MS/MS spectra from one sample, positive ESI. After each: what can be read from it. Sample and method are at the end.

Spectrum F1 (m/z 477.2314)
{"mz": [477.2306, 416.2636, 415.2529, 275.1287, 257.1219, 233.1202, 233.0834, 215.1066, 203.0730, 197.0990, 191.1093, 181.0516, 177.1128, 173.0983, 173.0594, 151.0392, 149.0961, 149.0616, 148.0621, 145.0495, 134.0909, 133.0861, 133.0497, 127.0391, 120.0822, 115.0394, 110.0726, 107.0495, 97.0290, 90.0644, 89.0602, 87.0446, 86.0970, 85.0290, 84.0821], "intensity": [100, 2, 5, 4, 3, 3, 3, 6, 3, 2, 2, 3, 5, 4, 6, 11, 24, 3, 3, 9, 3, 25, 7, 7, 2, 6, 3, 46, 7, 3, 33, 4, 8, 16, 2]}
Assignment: Fragments with one fitting formula: 115.0394 C5H7O3+, 107.0495 C7H7O+, 97.0290 C5H5O2+, 89.0602 C4H9O2+, 87.0446 C4H7O2+, 86.0970 C5H12N+, 85.0290 C4H5O2+. Commonly read as 89.0602 (polyethylene glycol unit), 86.0970 (leucine or isoleucine immonium), though other structures fit. tR 128 s.

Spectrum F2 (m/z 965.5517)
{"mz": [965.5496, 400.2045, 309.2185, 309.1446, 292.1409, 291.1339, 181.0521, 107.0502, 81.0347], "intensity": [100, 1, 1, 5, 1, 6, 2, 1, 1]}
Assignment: The ion is C42H86NaO22+. Another ion of the same compound would help confirm this. tR 175 s.

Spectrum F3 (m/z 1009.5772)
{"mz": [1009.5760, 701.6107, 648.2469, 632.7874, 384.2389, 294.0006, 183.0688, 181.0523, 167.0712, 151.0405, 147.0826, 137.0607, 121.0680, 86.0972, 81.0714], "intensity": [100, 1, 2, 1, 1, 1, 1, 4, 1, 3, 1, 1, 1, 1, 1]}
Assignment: Fragments with one fitting formula: 167.0712 C9H11O3+, 137.0607 C8H9O2+, 86.0972 C5H12N+. Commonly read as 86.0972 (leucine or isoleucine immonium), though other structures fit. tR 179 s.

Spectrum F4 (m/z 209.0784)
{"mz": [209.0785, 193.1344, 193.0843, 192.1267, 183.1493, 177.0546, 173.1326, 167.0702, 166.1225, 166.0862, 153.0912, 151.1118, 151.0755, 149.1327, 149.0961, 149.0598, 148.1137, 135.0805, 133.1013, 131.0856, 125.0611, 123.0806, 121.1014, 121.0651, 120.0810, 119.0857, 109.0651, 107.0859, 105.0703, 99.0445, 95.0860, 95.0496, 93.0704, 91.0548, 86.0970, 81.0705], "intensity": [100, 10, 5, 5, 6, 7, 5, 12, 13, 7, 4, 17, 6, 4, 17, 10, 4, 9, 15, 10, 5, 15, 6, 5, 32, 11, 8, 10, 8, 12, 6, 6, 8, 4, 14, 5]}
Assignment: Fragments with one fitting formula: 109.0651 C7H9O+, 107.0859 C8H11+, 99.0445 C5H7O2+, 95.0860 C7H11+, 95.0496 C6H7O+, 93.0704 C7H9+, 81.0705 C6H9+. tR 126 s.

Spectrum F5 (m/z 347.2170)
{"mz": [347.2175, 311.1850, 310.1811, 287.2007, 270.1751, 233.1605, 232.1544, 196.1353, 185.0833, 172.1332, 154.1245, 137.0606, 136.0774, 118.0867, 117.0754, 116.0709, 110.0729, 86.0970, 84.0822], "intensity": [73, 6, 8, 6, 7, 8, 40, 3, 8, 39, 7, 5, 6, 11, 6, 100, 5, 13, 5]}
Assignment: Fragments with one fitting formula: 118.0867 C5H12NO2+, 116.0709 C5H10NO2+, 86.0970 C5H12N+. Candidate ion formulas, none certain: C16H31N2O6+ 0.30. tR 96 s.

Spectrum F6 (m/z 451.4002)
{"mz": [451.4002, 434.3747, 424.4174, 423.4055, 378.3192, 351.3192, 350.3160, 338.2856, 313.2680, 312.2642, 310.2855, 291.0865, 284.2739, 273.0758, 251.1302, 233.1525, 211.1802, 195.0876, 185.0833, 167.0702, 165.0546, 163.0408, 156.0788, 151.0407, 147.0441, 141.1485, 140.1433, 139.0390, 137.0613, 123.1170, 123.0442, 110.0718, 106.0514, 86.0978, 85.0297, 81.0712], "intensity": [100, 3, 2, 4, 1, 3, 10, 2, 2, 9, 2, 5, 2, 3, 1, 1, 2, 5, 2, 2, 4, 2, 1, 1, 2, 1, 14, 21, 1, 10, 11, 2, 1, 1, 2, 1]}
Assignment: Mass differences fit NH3 to 434.3747, CO to 423.4055. Fragments with one fitting formula: 140.1433 C9H18N+, 123.1170 C9H15+. tR 107 s.

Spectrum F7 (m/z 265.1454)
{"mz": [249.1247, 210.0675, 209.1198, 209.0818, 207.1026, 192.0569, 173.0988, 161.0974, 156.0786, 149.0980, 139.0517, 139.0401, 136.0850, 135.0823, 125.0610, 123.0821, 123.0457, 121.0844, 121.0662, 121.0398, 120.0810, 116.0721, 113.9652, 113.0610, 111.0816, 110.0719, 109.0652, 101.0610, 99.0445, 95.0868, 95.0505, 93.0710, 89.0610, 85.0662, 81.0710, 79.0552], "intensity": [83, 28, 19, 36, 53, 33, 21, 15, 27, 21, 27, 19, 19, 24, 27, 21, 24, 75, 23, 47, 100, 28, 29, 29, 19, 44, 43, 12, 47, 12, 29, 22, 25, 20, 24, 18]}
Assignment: Fragments with one fitting formula: 139.0401 C7H7O3+, 120.0810 C8H10N+, 109.0652 C7H9O+, 99.0445 C5H7O2+, 79.0552 C6H7+. Commonly read as 120.0810 (phenylalanine immonium), though other structures fit. tR 92 s.

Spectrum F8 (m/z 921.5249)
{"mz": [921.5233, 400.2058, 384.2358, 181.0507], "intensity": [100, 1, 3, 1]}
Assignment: C40H82NaO21+; most likely C40H82O21 as [M+Na]+. No structure assigned. Another ion of the same compound would help confirm this. tR 173 s.
Peak assignments: 921.5233 C40H82NaO21+ (precursor) | 181.0507 C9H9O4+

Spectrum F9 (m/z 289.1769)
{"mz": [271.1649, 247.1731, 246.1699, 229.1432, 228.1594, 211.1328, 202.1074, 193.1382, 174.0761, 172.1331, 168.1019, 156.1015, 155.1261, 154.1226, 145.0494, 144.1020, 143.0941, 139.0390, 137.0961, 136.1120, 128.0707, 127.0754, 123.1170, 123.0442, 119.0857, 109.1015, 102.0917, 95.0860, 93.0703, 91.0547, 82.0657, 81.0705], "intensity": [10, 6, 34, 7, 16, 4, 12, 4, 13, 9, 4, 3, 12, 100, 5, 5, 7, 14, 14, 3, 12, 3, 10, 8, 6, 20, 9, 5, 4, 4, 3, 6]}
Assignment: C13H25N2O5+; most likely C13H24N2O5 as [M+H]+. No structure assigned. tR 131 s.
Peak assignments: 271.1649 C13H23N2O4+ (H2O lost) | 246.1699 C12H24NO4+ (HNCO lost) | 229.1432 C12H21O4+ (CH4N2O lost) | 228.1594 C12H22NO3+ (CH3NO2 lost) | 202.1074 C9H16NO4+ (C4H9NO lost) | 174.0761 C7H12NO4+ (C6H13NO lost) | 172.1331 C9H18NO2+ (C4H7NO3 lost) | 168.1019 C9H14NO2+ (C4H11NO3 lost) | 154.1226 C9H16NO+ (C4H9NO4 lost) | 145.0494 C6H9O4+ (C7H16N2O lost) | 144.1020 C7H14NO2+ (C6H11NO3 lost) | 139.0390 C7H7O3+ (C6H18N2O2 lost) | 137.0961 C9H13O+ (C4H12N2O4 lost) | 128.0707 C6H10NO2+ (C7H15NO3 lost) | 123.1170 C9H15+ (C4H10N2O5 lost) | 123.0442 C7H7O2+ (C6H18N2O3 lost) | 119.0857 C9H11+ (C4H14N2O5 lost) | 109.1015 C8H13+ (C5H12N2O5 lost) | 102.0917 C5H12NO+ (C8H13NO4 lost) | 95.0860 C7H11+ (C6H14N2O5 lost) | 93.0703 C7H9+ (C6H16N2O5 lost) | 81.0705 C6H9+

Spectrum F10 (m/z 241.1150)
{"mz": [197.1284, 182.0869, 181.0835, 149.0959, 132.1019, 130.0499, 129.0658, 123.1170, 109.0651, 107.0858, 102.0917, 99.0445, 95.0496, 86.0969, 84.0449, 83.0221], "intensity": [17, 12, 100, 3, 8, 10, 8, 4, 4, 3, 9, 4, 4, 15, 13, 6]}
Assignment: Fragments with one fitting formula: 130.0499 C5H8NO3+, 129.0658 C5H9N2O2+, 102.0917 C5H12NO+, 86.0969 C5H12N+, 84.0449 C4H6NO+. tR 107 s.

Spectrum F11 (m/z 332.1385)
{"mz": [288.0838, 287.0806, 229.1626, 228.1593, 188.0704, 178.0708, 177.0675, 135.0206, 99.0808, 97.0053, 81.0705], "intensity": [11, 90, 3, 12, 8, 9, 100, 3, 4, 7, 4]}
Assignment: Mass differences fit C2H7N to 287.0806. tR 116 s.

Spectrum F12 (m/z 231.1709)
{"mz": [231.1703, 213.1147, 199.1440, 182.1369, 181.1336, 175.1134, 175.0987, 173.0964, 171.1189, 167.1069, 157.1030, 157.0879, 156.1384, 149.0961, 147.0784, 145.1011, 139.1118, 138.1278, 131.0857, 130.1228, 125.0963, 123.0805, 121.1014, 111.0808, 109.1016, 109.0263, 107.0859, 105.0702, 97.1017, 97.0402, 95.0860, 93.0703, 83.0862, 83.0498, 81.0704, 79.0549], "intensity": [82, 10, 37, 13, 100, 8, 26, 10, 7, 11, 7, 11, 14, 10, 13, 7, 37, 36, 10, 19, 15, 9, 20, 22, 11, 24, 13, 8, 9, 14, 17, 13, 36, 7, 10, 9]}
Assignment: Best ion formula, uncertain: C11H23N2O3+. The call may need more than this one scan. tR 183 s.
Peak assignments: 231.1703 C11H23N2O3+ (precursor) | 199.1440 C10H19N2O2+ (CH4O lost) | 181.1336 C10H17N2O+ (CH6O2 lost) | 167.1069 C10H15O2+ (CH8N2O lost) | 156.1384 C9H18NO+ (C2H5NO2 lost) | 149.0961 C10H13O+ (CH10N2O2 lost) | 139.1118 C9H15O+ (C2H8N2O2 lost) | 138.1278 C9H16N+ (C2H7NO3 lost) | 131.0857 C10H11+ (CH12N2O3 lost) | 130.1228 C7H16NO+ (C4H7NO2 lost) | 123.0805 C8H11O+ (C3H12N2O2 lost) | 121.1014 C9H13+ (C2H10N2O3 lost) | 111.0808 C7H11O+ (C4H12N2O2 lost) | 109.1016 C8H13+ (C3H10N2O3 lost) | 107.0859 C8H11+ (C3H12N2O3 lost) | 105.0702 C8H9+ (C3H14N2O3 lost) | 97.1017 C7H13+ (C4H10N2O3 lost) | 97.0402 C4H5N2O+ (C7H18O2 lost) | 95.0860 C7H11+ (C4H12N2O3 lost) | 93.0703 C7H9+ (C4H14N2O3 lost) | 83.0862 C6H11+ (C5H12N2O3 lost) | 83.0498 C5H7O+ (C6H16N2O2 lost) | 81.0704 C6H9+ (C5H14N2O3 lost) | 79.0549 C6H7+ (C5H16N2O3 lost)

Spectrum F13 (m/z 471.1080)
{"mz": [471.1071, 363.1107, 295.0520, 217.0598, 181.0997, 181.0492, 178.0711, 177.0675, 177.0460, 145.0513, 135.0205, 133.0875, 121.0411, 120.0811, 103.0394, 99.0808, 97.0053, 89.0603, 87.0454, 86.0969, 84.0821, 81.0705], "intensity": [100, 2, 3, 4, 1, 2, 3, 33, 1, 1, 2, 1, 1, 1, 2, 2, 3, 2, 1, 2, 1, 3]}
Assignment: Best ion formula, uncertain: C15H31NaO9P3+. Another ion of the same compound would help confirm this. tR 147 s.
Peak assignments: 471.1071 C15H31NaO9P3+ (precursor) | 363.1107 C13H26NaO6P2+ (C2H5O3P lost) | 217.0598 C7H15NaO4P+ | 181.0492 C9H9O4+ | 103.0394 C4H7O3+ | 99.0808 C6H11O+ | 89.0603 C4H9O2+ | 81.0705 C6H9+

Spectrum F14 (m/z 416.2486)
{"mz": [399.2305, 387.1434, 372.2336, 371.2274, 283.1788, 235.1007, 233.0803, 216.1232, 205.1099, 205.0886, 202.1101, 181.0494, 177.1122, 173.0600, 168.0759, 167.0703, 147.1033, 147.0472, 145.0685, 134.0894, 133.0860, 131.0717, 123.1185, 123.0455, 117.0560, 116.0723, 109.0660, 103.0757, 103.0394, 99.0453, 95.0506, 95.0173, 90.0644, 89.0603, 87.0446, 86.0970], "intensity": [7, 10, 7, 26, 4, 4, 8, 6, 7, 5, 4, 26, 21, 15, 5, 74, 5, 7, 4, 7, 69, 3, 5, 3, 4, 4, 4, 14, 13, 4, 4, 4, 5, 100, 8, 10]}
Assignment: C17H38NO10+; most likely C17H34O10 as [M+NH4]+. No structure assigned. tR 140 s.
Peak assignments: 371.2274 C16H35O9+ (CH3NO lost) | 216.1232 C10H18NO4+ | 181.0494 C9H9O4+ | 177.1122 C8H17O4+ | 173.0600 C11H9O2+ | 167.0703 C9H11O3+ | 133.0860 C6H13O3+ | 103.0757 C5H11O2+ | 103.0394 C4H7O3+ | 89.0603 C4H9O2+ | 87.0446 C4H7O2+
Ranked candidates for C17H34O10 [M+NH4]+: O=C(O)CCOCCOCCOCCOCCOCCOCCOCCO (17%) | O=COCCOCCOCCOCCOCCOCCOCCOCCO (in silico) (8%) | other (75%)

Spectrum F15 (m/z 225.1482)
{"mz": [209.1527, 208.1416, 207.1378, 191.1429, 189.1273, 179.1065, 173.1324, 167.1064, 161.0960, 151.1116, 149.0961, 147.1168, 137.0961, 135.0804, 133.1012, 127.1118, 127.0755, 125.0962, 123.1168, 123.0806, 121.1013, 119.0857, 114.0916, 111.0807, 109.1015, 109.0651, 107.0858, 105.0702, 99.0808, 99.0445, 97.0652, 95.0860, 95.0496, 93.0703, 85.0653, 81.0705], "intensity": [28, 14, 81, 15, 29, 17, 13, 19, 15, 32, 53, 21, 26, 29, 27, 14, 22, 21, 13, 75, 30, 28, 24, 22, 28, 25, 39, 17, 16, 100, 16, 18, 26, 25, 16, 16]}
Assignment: C13H21O3+; most likely C13H20O3 as [M+H]+. No structure assigned. tR 139 s.
Peak assignments: 207.1378 C13H19O2+ (H2O lost) | 189.1273 C13H17O+ (2 H2O lost) | 179.1065 C11H15O2+ (C2H6O lost) | 167.1064 C10H15O2+ (C3H6O lost) | 161.0960 C11H13O+ (C2H8O2 lost) | 151.1116 C10H15O+ (C3H6O2 lost) | 149.0961 C10H13O+ (C3H8O2 lost) | 147.1168 C11H15+ (C2H6O3 lost) | 137.0961 C9H13O+ (C4H8O2 lost) | 135.0804 C9H11O+ (C4H10O2 lost) | 133.1012 C10H13+ (C3H8O3 lost) | 127.1118 C8H15O+ (C5H6O2 lost) | 127.0755 C7H11O2+ (C6H10O lost) | 123.1168 C9H15+ (C4H6O3 lost) | 123.0806 C8H11O+ (C5H10O2 lost) | 121.1013 C9H13+ (C4H8O3 lost) | 119.0857 C9H11+ (C4H10O3 lost) | 111.0807 C7H11O+ (C6H10O2 lost) | 109.1015 C8H13+ (C5H8O3 lost) | 109.0651 C7H9O+ (C6H12O2 lost) | 107.0858 C8H11+ (C5H10O3 lost) | 105.0702 C8H9+ (C5H12O3 lost) | 99.0808 C6H11O+ (C7H10O2 lost) | 99.0445 C5H7O2+ (C8H14O lost) | 97.0652 C6H9O+ (C7H12O2 lost) | 95.0860 C7H11+ (C6H10O3 lost) | 95.0496 C6H7O+ (C7H14O2 lost) | 93.0703 C7H9+ (C6H12O3 lost) | 85.0653 C5H9O+ (C8H12O2 lost) | 81.0705 C6H9+ (C7H12O3 lost)

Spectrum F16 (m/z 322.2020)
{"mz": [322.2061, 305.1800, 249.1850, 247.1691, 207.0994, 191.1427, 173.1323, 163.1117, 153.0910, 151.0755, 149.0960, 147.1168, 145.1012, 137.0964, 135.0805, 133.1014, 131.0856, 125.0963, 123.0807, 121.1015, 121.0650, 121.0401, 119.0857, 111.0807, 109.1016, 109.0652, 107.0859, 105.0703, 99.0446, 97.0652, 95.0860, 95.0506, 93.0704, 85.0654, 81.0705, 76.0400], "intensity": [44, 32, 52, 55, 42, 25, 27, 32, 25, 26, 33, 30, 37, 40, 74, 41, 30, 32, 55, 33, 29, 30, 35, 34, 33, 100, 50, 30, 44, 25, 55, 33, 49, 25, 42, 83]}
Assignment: Candidate ion formulas, none certain: C18H28NO4+ 0.73. Assuming C18H28NO4+: main product ions: 249.1850 C16H25O2+, 247.1691 C16H23O2+, 191.1427 C13H19O+, 173.1323 C13H17+, 163.1117 C11H15O+, 153.0910 C9H13O2+, 151.0755 C9H11O2+, 149.0960 C10H13O+, 147.1168 C11H15+, 145.1012 C11H13+, 137.0964 C9H13O+, 135.0805 C9H11O+, 133.1014 C10H13+, 131.0856 C10H11+, 123.0807 C8H11O+, 121.1015 C9H13+, 121.0650 C8H9O+, 119.0857 C9H11+, 111.0807 C7H11O+, 109.1016 C8H13+, 109.0652 C7H9O+, 107.0859 C8H11+, 105.0703 C8H9+, 99.0446 C5H7O2+, 97.0652 C6H9O+, 95.0860 C7H11+, 93.0704 C7H9+, 85.0654 C5H9O+, 81.0705 C6H9+, 76.0400 C2H6NO2+. tR 186 s.

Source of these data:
Organism: Homo sapiens
Mass spectrometer: Q Exactive
Preparation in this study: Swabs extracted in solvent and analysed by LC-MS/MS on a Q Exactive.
Material: skin swab
Area: left
Dataset: MS Group 3 through 3
Keywords: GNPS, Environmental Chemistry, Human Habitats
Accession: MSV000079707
